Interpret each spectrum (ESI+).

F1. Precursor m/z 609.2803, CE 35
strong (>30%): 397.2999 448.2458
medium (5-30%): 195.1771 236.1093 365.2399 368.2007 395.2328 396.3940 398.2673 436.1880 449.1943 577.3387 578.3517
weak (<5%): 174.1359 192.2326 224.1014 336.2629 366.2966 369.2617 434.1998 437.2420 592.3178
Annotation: Tentatively Reserpine, COC(=O)C1C2CC3c4[nH]c5cc(OC)ccc5c4CCN3CC2CC(OC(=O)c2cc(OC)c(OC)c(OC)c2)C1OC (C33H40N2O9, [M+H]+). This scan alone may not settle the call. Confidence 0.52. tR 22.4 min.
Structure candidates for C33H40N2O9 [M+H]+, most likely first: Reserpine, COC(=O)C1C2CC3c4[nH]c5cc(OC)ccc5c4CCN3CC2CC(OC(=O)c2cc(OC)c(OC)c(OC)c2)C1OC, p=0.52; Methoserpidine, COC(=O)C1C2CC3c4[nH]c5ccc(OC)cc5c4CCN3CC2CC(OC(=O)c2cc(OC)c(OC)c(OC)c2)C1OC, p=0.19; COC(=O)C1=C(OC)C(OC(=O)c2cc(OC)c(OC)c(OC)c2)CC2CN3CCC4c5ccc(OC)cc5NC4C3CC12, p=0.03; COC(=O)C1C2CC3c4[nH]c5cc(CO)ccc5c4CCN3CC2CC(OC(=O)c2cc(OC)c(OC)c(OC)c2)C1OC, p=0.03; not listed, p=0.23
Peak formulas, by exact mass: m/z 448.2458 C28H34NO4+; m/z 398.2673 C25H36NO3+; m/z 395.2328 C24H31N2O3+; m/z 368.2007 C26H26NO+; m/z 236.1093 C16H14NO+

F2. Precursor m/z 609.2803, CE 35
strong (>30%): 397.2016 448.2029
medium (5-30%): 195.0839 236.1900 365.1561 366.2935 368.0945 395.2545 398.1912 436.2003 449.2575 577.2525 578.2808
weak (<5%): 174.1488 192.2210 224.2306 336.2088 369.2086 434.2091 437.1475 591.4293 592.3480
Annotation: Tentatively Reserpine, COC(=O)C1C2CC3c4[nH]c5cc(OC)ccc5c4CCN3CC2CC(OC(=O)c2cc(OC)c(OC)c(OC)c2)C1OC (C33H40N2O9, [M+H]+). Confidence 0.56. tR 22.4 min.
Structure candidates for C33H40N2O9 [M+H]+, most likely first: Reserpine, COC(=O)C1C2CC3c4[nH]c5cc(OC)ccc5c4CCN3CC2CC(OC(=O)c2cc(OC)c(OC)c(OC)c2)C1OC, p=0.56; not listed, p=0.44
Peak formulas, by exact mass: m/z 577.2525 C32H37N2O8+ loss of CH4O; m/z 398.1912 C30H24N+; m/z 397.2016 C24H29O5+; m/z 368.0945 C16H18NO9+

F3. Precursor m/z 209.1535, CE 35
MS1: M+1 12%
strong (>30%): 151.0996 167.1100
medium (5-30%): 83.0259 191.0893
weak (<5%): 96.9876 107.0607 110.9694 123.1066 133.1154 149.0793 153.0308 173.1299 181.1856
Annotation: Tentative composition C13H21O2+. This spectrum alone may not be enough to confirm it. Some main peaks are unassigned, so the spectrum may be mixed. tR 22.4 min.

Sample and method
Study organism: Cucurbita maxima
Instrument: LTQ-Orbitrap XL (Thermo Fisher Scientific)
This injection: isolate: KDRI2022_SE67_CM0001; tissue: fruit; treatment: boiled; organism: Cucurbita maxima
Data set: LC-MS analysis of boiled squash
